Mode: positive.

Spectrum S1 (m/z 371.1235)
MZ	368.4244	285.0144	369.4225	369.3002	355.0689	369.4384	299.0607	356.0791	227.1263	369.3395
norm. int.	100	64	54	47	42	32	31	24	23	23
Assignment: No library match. Formula: undetermined. Observed at 934 s.

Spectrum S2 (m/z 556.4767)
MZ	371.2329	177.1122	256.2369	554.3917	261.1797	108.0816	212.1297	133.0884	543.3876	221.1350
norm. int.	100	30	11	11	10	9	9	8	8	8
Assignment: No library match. Formula: undetermined. Low-mass fragments fit 108.0816 C7H10N+. Observed at 888 s.

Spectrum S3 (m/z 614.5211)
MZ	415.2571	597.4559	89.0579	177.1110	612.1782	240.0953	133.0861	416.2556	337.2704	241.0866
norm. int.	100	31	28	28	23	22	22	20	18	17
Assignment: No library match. Formula: undetermined. Low-mass fragments fit 89.0579 C4H9O2+. Observed at 907 s.

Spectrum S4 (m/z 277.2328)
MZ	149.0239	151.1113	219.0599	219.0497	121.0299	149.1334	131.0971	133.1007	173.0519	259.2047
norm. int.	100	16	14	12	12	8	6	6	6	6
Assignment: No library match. Formula: undetermined. Observed at 897 s.

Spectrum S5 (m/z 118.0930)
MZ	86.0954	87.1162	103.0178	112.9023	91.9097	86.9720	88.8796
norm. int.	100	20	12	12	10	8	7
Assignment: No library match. Formula: undetermined. Observed at 921 s.

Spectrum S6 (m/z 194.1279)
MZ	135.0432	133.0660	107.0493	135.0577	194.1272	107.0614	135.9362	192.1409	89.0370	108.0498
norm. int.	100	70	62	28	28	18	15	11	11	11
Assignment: Ion formula probably C10H16N3O+. The call may need more than this one scan. Observed at 879 s.

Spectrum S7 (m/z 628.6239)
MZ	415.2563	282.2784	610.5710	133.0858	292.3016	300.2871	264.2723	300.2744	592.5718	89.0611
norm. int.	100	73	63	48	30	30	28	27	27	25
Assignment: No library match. Formula: undetermined. Low-mass fragments fit 89.0611 C4H9O2+. Observed at 930 s.

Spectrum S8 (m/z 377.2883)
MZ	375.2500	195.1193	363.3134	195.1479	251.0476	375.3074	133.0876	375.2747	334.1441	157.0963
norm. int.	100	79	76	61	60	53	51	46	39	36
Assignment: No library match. Formula: undetermined. Observed at 900 s.
